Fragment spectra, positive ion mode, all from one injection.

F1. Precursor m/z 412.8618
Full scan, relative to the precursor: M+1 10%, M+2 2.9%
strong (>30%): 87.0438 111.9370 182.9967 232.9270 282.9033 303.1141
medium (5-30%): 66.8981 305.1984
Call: Likely inorganic or metal-containing ion. Confidence 0.80. Observed at 841 s. Energy setting: 35.

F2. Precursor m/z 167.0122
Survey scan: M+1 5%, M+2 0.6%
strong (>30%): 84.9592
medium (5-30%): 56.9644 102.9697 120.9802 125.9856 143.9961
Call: Likely inorganic or metal-containing ion. Confidence 0.80. Observed at 841 s. Energy setting: 35.

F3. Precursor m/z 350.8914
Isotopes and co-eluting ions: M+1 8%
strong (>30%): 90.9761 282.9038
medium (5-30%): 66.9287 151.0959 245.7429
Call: Likely inorganic or metal-containing ion. A better scan would help confirm this. Confidence 0.78. Observed at 841 s. Energy setting: 35.

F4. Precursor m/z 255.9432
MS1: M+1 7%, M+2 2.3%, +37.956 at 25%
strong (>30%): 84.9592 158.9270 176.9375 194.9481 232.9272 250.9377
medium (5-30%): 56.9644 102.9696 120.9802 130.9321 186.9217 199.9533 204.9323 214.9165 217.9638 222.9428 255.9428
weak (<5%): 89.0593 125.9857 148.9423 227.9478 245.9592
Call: Likely inorganic or metal-containing ion. Confidence 0.80. Observed at 841 s. Energy setting: 35.

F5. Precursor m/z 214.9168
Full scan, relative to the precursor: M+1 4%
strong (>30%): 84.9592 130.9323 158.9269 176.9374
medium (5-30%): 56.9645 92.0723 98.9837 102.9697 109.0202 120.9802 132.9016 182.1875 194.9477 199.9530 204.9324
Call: Likely inorganic or metal-containing ion. Confidence 0.80. Observed at 842 s. Energy setting: 35.

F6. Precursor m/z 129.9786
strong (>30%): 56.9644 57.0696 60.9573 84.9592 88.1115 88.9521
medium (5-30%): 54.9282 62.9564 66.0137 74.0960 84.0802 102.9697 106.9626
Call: Likely inorganic or metal-containing ion. Confidence 0.80. The spectrum may be mixed. Observed at 842 s. Energy setting: 35.

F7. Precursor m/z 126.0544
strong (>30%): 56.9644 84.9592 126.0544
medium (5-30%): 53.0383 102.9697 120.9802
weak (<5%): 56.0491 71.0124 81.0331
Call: The ion is C6H8NO2+. Much of the strong signal is not assigned to this ion. The spectrum may be mixed. Observed at 842 s. Energy setting: 35.

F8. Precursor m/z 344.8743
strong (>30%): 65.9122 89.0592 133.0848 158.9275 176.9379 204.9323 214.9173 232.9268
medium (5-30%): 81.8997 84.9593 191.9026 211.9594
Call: Likely inorganic or metal-containing ion. Confidence 0.80. The spectrum may be mixed. Observed at 842 s. Energy setting: 35.

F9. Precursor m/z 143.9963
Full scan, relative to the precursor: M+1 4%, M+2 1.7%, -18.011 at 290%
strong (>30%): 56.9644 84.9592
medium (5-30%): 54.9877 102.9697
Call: Likely inorganic or metal-containing ion. Confidence 0.80. Observed at 843 s. Energy setting: 35.

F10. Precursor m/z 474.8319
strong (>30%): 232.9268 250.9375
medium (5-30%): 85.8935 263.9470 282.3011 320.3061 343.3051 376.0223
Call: Likely inorganic or metal-containing ion. A better scan would help confirm this. Confidence 0.78. Observed at 843 s. Energy setting: 35.

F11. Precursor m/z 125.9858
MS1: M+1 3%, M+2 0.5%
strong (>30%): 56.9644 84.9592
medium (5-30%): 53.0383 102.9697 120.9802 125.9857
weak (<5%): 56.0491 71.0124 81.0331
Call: Likely calcium adduct ion: CaC3H4NO2+. Confidence 0.65. Observed at 843 s. Energy setting: 35.

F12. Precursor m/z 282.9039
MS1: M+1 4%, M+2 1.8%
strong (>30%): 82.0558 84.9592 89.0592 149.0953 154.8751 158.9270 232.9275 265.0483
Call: Likely inorganic or metal-containing ion. A better scan would help confirm this. Confidence 0.78. Observed at 844 s. Energy setting: 35.

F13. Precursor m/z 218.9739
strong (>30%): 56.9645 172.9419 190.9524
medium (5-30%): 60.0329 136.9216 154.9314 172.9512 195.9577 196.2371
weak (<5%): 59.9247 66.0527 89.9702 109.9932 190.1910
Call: Likely inorganic or metal-containing ion. Confidence 0.80. Observed at 844 s. Energy setting: 35.

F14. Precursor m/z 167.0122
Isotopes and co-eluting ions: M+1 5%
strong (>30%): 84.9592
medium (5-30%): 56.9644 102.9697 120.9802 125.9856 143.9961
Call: Likely inorganic or metal-containing ion. Confidence 0.80. Observed at 844 s. Energy setting: 35.

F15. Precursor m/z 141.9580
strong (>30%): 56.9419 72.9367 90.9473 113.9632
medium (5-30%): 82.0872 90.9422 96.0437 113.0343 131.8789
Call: Likely inorganic or metal-containing ion. Confidence 0.80. Observed at 844 s. Energy setting: 35.

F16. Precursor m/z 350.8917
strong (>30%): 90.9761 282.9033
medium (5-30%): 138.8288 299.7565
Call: Likely inorganic or metal-containing ion. Confidence 0.80. Observed at 844 s. Energy setting: 35.

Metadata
Sample origin: Homo sapiens
Acquired on: Obitrap ID-X Tribrid
Run details: clinical group: deceased body donor; time: 2-10 days (fresh, pre-placement); method: HILIC, positive ESI, metabolomics; decomposition stage: Fresh; material: tibial bone
Data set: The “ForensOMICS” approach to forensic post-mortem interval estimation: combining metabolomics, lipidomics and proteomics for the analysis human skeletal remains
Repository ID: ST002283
